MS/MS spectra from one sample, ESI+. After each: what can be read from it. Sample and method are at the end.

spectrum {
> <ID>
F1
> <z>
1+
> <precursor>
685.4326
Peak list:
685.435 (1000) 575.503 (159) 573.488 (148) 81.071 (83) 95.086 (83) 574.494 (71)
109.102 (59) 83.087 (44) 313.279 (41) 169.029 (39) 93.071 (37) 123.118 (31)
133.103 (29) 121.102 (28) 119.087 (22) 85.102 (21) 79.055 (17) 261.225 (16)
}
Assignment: Tentative composition C42H63NaO4P+. Another ion of the same compound would help confirm this. Eluted at 5.9 min.

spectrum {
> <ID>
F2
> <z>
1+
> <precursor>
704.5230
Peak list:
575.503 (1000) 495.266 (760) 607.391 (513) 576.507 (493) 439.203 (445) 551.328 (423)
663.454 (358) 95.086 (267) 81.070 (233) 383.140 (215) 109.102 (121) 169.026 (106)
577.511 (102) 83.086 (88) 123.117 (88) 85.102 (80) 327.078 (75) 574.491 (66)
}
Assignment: Tentatively CCCCC=CCC=CCCCCCCCC(=O)OC(COC(=O)CCCCCCCCCCCCCCCC)COP(=O)(O)OC or a related isomer (C38H71O8P, [M+NH4]+). Eluted at 5.9 min.

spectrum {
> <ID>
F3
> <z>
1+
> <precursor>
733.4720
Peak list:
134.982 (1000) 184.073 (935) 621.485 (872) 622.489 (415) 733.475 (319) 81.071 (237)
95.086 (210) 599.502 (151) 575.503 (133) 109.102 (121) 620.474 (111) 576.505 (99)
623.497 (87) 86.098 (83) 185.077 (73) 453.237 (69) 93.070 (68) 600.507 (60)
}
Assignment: Low-mass fragments fit 109.102 C8H13+, 95.086 C7H11+, 93.070 C7H9+, 81.071 C6H9+. Eluted at 5.7 min.

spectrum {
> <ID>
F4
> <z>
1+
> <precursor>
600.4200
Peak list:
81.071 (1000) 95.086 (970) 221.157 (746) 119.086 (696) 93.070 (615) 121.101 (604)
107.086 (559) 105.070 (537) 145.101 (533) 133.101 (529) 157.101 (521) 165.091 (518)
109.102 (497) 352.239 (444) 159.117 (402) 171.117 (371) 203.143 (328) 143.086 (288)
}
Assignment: Low-mass fragments fit 171.117 C13H15+, 159.117 C12H15+, 157.101 C12H13+, 145.101 C11H13+, 143.086 C11H11+, 133.101 C10H13+, 121.101 C9H13+, 119.086 C9H11+, 109.102 C8H13+, 107.086 C8H11+, 105.070 C8H9+, 95.086 C7H11+, 93.070 C7H9+, 81.071 C6H9+. Eluted at 5.6 min.

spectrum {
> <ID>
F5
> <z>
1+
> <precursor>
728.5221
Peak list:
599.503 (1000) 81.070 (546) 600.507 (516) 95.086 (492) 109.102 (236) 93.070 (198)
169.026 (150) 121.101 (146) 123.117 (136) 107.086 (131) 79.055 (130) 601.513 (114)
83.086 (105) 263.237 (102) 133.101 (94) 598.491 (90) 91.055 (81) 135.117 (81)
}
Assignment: Likely CCCCCC=CCC=CCCCCCCCC(=O)OCC(COP(=O)(O)OC)OC(=O)CCCCCCCC=CCC=CCCCCC or a close isomer (C40H71O8P, [M+NH4]+). Eluted at 5.8 min.
Peak formulas, by exact mass: 79.055 C6H7+ | 81.070 C6H9+ | 83.086 C6H11+ | 91.055 C7H7+ | 93.070 C7H9+ | 95.086 C7H11+ | 107.086 C8H11+ | 109.102 C8H13+ | 121.101 C9H13+ | 123.117 C9H15+ | 133.101 C10H13+ | 135.117 C10H15+ | 169.026 C4H10O5P+ | 263.237 C18H31O+ | 599.503 C39H67O4+
Ranked candidates for C40H71O8P [M+NH4]+: CCCCCC=CCC=CCCCCCCCC(=O)OCC(COP(=O)(O)OC)OC(=O)CCCCCCCC=CCC=CCCCCC, p=0.72 | CCC=CCC=CCC=CCCCCCCCCCC(=O)OC(COC(=O)CCCCCCCC=CCCCCCC)COP(=O)(O)OC, p=0.03 | not listed, p=0.25

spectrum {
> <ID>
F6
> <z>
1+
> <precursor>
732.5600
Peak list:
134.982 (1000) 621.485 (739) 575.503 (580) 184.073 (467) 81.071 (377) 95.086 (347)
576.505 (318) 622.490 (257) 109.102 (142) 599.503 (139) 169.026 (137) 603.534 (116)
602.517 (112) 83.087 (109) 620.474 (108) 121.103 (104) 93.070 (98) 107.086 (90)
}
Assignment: Low-mass fragments fit 109.102 C8H13+, 107.086 C8H11+, 95.086 C7H11+, 93.070 C7H9+, 81.071 C6H9+. Eluted at 5.9 min.

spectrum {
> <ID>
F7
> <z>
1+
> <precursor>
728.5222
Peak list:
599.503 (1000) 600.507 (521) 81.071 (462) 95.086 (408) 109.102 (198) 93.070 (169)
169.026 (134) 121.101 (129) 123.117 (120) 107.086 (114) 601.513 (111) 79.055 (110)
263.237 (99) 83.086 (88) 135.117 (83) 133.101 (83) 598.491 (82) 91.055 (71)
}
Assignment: Likely CCCCCC=CCC=CCCCCCCCC(=O)OCC(COP(=O)(O)OC)OC(=O)CCCCCCCC=CCC=CCCCCC or a close isomer (C40H71O8P, [M+NH4]+). Eluted at 5.9 min.
Peak formulas, by exact mass: 79.055 C6H7+ | 81.071 C6H9+ | 83.086 C6H11+ | 91.055 C7H7+ | 93.070 C7H9+ | 95.086 C7H11+ | 107.086 C8H11+ | 109.102 C8H13+ | 121.101 C9H13+ | 123.117 C9H15+ | 133.101 C10H13+ | 135.117 C10H15+ | 169.026 C4H10O5P+ | 263.237 C18H31O+ | 599.503 C39H67O4+
Ranked candidates for C40H71O8P [M+NH4]+: CCCCCC=CCC=CCCCCCCCC(=O)OCC(COP(=O)(O)OC)OC(=O)CCCCCCCC=CCC=CCCCCC, p=0.72 | CCC=CCC=CCC=CCCCCCCCCCC(=O)OC(COC(=O)CCCCCCCC=CCCCCCC)COP(=O)(O)OC, p=0.03 | not listed, p=0.25

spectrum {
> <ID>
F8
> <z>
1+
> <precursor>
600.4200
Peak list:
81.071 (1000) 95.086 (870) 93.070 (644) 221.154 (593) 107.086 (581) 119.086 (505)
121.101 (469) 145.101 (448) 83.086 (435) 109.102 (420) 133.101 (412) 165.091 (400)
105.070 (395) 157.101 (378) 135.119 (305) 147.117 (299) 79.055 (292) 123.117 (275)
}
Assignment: Low-mass fragments fit 157.101 C12H13+, 147.117 C11H15+, 145.101 C11H13+, 133.101 C10H13+, 123.117 C9H15+, 121.101 C9H13+, 119.086 C9H11+, 109.102 C8H13+, 107.086 C8H11+, 105.070 C8H9+, 95.086 C7H11+, 93.070 C7H9+, 83.086 C6H11+, 81.071 C6H9+, 79.055 C6H7+. Eluted at 5.7 min.

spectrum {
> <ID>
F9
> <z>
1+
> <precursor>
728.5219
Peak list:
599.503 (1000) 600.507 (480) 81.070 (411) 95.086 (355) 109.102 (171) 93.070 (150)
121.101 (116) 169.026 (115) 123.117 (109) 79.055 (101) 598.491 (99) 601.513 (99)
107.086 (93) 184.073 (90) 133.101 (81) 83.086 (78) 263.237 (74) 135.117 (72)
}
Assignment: Likely CCCCCC=CCC=CCCCCCCCC(=O)OCC(COP(=O)(O)OC)OC(=O)CCCCCCCC=CCC=CCCCCC or a close isomer (C40H71O8P, [M+NH4]+). Eluted at 5.7 min.
Peak formulas, by exact mass: 79.055 C6H7+ | 81.070 C6H9+ | 83.086 C6H11+ | 93.070 C7H9+ | 95.086 C7H11+ | 107.086 C8H11+ | 109.102 C8H13+ | 121.101 C9H13+ | 123.117 C9H15+ | 133.101 C10H13+ | 135.117 C10H15+ | 169.026 C4H10O5P+ | 184.073 C5H15NO4P+ | 263.237 C18H31O+ | 599.503 C39H67O4+
Ranked candidates for C40H71O8P [M+NH4]+: CCCCCC=CCC=CCCCCCCCC(=O)OCC(COP(=O)(O)OC)OC(=O)CCCCCCCC=CCC=CCCCCC, p=0.72 | CCC=CCC=CCC=CCCCCCCCCCC(=O)OC(COC(=O)CCCCCCCC=CCCCCCC)COP(=O)(O)OC, p=0.03 | not listed, p=0.25

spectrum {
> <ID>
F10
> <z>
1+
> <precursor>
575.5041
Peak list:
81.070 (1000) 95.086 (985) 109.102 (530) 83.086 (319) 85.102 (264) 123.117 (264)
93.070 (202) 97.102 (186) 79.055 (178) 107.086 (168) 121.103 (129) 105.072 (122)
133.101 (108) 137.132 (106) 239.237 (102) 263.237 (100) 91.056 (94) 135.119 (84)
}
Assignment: Ranked ion formulas (unconfirmed): C37H67O4+ (score 0.85, explains 80%). Top candidate: [M+H]+ of C37H66O4. If C37H67O4+: main product ions: 263.237 C18H31O+, 239.237 C16H31O+, 137.132 C10H17+, 133.101 C10H13+, 123.117 C9H15+, 109.102 C8H13+, 107.086 C8H11+, 97.102 C7H13+, 95.086 C7H11+, 93.070 C7H9+, 85.102 C6H13+, 83.086 C6H11+, 81.070 C6H9+, 79.055 C6H7+. Eluted at 5.6 min.

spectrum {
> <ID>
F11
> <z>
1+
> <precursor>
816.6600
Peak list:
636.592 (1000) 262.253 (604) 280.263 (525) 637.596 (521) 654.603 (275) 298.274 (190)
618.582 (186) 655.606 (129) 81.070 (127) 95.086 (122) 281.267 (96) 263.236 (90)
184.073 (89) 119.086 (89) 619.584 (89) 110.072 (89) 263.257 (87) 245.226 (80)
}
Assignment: Ion C46H90NO10+, likely [M+H]+ of C46H89NO10; structure open. Eluted at 5.9 min.
Peak formulas, by exact mass: 81.070 C6H9+ | 95.086 C7H11+ | 119.086 C9H11+ | 245.226 C18H29+ | 262.253 C18H32N+ | 280.263 C18H34NO+ | 298.274 C18H36NO2+ | 618.582 C40H76NO3+ | 636.592 C40H78NO4+ | 637.596 C44H77O2+ | 654.603 C40H80NO5+

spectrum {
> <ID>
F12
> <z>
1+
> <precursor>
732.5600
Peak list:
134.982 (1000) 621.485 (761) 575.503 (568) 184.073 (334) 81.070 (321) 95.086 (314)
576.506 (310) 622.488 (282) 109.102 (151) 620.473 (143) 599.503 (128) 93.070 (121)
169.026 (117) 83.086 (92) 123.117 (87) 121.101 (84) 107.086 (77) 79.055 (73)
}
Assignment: Low-mass fragments fit 123.117 C9H15+, 121.101 C9H13+, 109.102 C8H13+, 107.086 C8H11+, 95.086 C7H11+, 93.070 C7H9+, 83.086 C6H11+, 81.070 C6H9+, 79.055 C6H7+. Eluted at 5.8 min.

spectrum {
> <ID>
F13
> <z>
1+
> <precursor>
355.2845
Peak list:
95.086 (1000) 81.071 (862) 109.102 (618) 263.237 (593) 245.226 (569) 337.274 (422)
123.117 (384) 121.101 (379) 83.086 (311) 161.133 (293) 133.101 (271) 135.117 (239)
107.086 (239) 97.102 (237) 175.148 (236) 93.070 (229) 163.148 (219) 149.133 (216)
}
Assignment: Ion C21H39O4+, likely [M+H]+ of C21H38O4; structure open. Eluted at 5.6 min.
Peak formulas, by exact mass: 81.071 C6H9+ | 83.086 C6H11+ | 93.070 C7H9+ | 95.086 C7H11+ | 97.102 C7H13+ | 107.086 C8H11+ | 109.102 C8H13+ | 121.101 C9H13+ | 123.117 C9H15+ | 133.101 C10H13+ | 135.117 C10H15+ | 149.133 C11H17+ | 161.133 C12H17+ | 163.148 C12H19+ | 175.148 C13H19+ | 245.226 C18H29+ | 263.237 C18H31O+ (C3H8O3 lost) | 337.274 C21H37O3+ (H2O lost)

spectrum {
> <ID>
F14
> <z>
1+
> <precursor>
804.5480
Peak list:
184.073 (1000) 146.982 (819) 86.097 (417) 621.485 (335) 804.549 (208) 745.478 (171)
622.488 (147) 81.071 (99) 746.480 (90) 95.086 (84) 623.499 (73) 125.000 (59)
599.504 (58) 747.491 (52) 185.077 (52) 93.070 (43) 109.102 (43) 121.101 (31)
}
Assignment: Tentative composition C44H80NNaO8P+. Eluted at 5.6 min.
Peak formulas, by exact mass: 81.071 C6H9+ | 86.097 C5H12N+ | 93.070 C7H9+ | 95.086 C7H11+ | 109.102 C8H13+ | 146.982 C2H5NaO4P+ | 745.478 C41H71NaO8P+ (C3H9N lost) | 804.549 C44H80NNaO8P+ (precursor)

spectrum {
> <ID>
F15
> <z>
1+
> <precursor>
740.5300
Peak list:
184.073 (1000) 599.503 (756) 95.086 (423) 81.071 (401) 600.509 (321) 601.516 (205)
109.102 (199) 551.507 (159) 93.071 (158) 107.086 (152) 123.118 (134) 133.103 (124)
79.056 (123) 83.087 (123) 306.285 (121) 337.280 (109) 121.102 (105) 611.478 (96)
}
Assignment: Low-mass fragments fit 109.102 C8H13+, 107.086 C8H11+, 95.086 C7H11+, 93.071 C7H9+, 81.071 C6H9+. Eluted at 5.9 min.

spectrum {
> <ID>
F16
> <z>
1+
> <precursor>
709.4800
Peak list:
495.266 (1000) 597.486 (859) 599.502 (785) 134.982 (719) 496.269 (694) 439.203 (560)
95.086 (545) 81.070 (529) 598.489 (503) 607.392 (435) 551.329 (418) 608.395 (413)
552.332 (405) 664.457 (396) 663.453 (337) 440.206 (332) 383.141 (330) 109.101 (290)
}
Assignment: Composition C38H71NaO8P+; not identified further. Eluted at 5.9 min.
Peak formulas, by exact mass: 81.070 C6H9+ | 95.086 C7H11+ | 109.101 C8H13+ | 134.982 CH5NaO4P+ | 599.502 C37H68NaO4+

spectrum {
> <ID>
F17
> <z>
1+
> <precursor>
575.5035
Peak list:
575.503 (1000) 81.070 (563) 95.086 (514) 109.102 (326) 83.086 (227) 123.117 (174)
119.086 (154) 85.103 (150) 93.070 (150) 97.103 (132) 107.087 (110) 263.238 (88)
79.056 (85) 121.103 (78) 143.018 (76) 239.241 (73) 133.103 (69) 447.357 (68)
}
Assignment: Tentative composition C37H67O4+. The call may need more than this one scan. Eluted at 5.7 min.
Peak formulas, by exact mass: 81.070 C6H9+ | 83.086 C6H11+ | 93.070 C7H9+ | 95.086 C7H11+ | 109.102 C8H13+ | 119.086 C9H11+ | 123.117 C9H15+ | 263.238 C18H31O+ | 575.503 C37H67O4+ (precursor)

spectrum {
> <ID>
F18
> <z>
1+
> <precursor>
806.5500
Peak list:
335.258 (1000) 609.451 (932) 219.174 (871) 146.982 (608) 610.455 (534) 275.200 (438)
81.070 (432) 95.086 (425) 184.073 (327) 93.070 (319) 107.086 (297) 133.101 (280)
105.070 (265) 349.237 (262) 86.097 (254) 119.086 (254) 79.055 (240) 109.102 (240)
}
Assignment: Low-mass fragments fit 133.101 C10H13+, 119.086 C9H11+, 109.102 C8H13+, 107.086 C8H11+, 105.070 C8H9+, 95.086 C7H11+, 93.070 C7H9+, 86.097 C5H12N+, 81.070 C6H9+, 79.055 C6H7+. Eluted at 5.8 min.

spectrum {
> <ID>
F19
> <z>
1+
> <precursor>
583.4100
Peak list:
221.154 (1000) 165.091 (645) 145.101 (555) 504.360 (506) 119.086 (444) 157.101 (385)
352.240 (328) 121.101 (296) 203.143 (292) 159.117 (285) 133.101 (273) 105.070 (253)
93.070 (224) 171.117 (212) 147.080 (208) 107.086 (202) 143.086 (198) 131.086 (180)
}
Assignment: Ranked ion formulas (unconfirmed): C35H55N2O5+ (score 0.44, explains 96%). Low-mass fragments fit 171.117 C13H15+, 159.117 C12H15+, 157.101 C12H13+, 145.101 C11H13+, 143.086 C11H11+, 133.101 C10H13+, 131.086 C10H11+, 121.101 C9H13+, 119.086 C9H11+, 107.086 C8H11+, 105.070 C8H9+, 93.070 C7H9+. Eluted at 5.9 min.

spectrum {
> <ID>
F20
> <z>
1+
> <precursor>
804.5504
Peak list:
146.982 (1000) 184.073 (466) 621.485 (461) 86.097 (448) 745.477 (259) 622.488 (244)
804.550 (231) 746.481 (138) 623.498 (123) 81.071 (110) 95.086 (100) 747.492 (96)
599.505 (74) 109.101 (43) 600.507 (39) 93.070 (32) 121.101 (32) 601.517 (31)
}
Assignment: Tentative composition C46H79NO8P+. Class: Glycerophospholipids. Eluted at 5.7 min.
Peak formulas, by exact mass: 81.071 C6H9+ | 86.097 C5H12N+ | 95.086 C7H11+ | 109.101 C8H13+ | 184.073 C5H15NO4P+ | 599.505 C39H67O4+ | 621.485 C34H70O7P+ | 746.481 C42H69NO8P+ (C4H10 lost) | 804.550 C46H79NO8P+ (precursor)

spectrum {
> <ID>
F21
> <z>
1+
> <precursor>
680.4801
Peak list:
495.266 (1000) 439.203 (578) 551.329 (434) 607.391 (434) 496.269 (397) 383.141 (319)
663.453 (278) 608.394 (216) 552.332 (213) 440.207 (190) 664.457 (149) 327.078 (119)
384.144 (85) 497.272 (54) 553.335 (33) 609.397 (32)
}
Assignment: Likely Tris(2,4-di-tert-butylphenyl)phosphate, CC(C)(C)c1ccc(OP(=O)(Oc2ccc(C(C)(C)C)cc2C(C)(C)C)Oc2ccc(C(C)(C)C)cc2C(C)(C)C)c(C(C)(C)C)c1 (C42H63O4P, [M+NH4]+). Eluted at 5.9 min.
Peak formulas, by exact mass: 327.078 C18H16O4P+ | 383.141 C22H24O4P+ | 439.203 C26H32O4P+ | 495.266 C30H40O4P+ | 551.329 C34H48O4P+ | 607.391 C38H56O4P+ (C4H11N lost) | 663.453 C42H64O4P+ (NH3 lost)
Ranked candidates for C42H63O4P [M+NH4]+: Tris(2,4-di-tert-butylphenyl)phosphate, CC(C)(C)c1ccc(OP(=O)(Oc2ccc(C(C)(C)C)cc2C(C)(C)C)Oc2ccc(C(C)(C)C)cc2C(C)(C)C)c(C(C)(C)C)c1, p=0.86 | not listed, p=0.14

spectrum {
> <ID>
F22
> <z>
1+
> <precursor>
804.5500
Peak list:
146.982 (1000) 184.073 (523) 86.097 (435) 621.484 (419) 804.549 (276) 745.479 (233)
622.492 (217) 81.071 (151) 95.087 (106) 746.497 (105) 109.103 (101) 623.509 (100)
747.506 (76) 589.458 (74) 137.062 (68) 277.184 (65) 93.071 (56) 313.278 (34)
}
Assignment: A weak lead: PC 36:4, C44H80NO8P, [M+Na]+. Eluted at 5.8 min.
Peak formulas, by exact mass: 86.097 C5H12N+ | 93.071 C7H9+ | 146.982 C2H5NaO4P+ | 745.479 C41H71NaO8P+ (C3H9N lost) | 804.549 C44H80NNaO8P+ (precursor)

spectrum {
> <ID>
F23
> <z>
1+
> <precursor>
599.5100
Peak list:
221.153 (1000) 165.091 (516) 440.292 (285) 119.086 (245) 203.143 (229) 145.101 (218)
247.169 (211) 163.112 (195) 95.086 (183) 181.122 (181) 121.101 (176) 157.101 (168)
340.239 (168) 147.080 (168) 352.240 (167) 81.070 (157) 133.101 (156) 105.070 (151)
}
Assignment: Low-mass fragments fit 157.101 C12H13+, 145.101 C11H13+, 133.101 C10H13+, 121.101 C9H13+, 119.086 C9H11+, 105.070 C8H9+, 95.086 C7H11+, 81.070 C6H9+. Eluted at 5.9 min.

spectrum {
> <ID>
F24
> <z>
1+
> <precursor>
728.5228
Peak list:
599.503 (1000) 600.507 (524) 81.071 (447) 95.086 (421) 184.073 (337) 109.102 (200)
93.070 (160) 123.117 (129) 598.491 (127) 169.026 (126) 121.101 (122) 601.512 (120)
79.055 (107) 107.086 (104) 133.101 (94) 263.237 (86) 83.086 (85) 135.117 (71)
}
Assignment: Tentative composition C40H75NO8P+. Eluted at 5.6 min.
Peak formulas, by exact mass: 79.055 C6H7+ | 81.071 C6H9+ | 83.086 C6H11+ | 93.070 C7H9+ | 95.086 C7H11+ | 107.086 C8H11+ | 109.102 C8H13+ | 121.101 C9H13+ | 123.117 C9H15+ | 133.101 C10H13+ | 135.117 C10H15+ | 169.026 C4H10O5P+ | 184.073 C5H15NO4P+ | 263.237 C18H31O+ | 599.503 C39H67O4+
Ranked candidates for C40H71O8P [M+NH4]+: CCCCCC=CCC=CCCCCCCCC(=O)OCC(COP(=O)(O)OC)OC(=O)CCCCCCCC=CCC=CCCCCC, p=0.13 | not listed, p=0.87

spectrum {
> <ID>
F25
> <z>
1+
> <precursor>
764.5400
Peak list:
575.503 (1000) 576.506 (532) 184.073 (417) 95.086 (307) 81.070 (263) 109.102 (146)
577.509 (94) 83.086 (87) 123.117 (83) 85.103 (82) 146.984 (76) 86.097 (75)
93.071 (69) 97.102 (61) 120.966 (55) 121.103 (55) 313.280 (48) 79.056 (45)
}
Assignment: Low-mass fragments fit 123.117 C9H15+, 109.102 C8H13+, 97.102 C7H13+, 95.086 C7H11+, 86.097 C5H12N+, 83.086 C6H11+, 81.070 C6H9+. Eluted at 5.6 min.

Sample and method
Sample origin: Zea mays
MS platform: Q-Exactive
Study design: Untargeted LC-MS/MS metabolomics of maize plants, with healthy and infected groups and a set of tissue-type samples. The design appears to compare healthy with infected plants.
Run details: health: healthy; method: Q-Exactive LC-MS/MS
Data set: 3D-Maize I
Tags: Maize, Metabolomics, LC-MS/MS
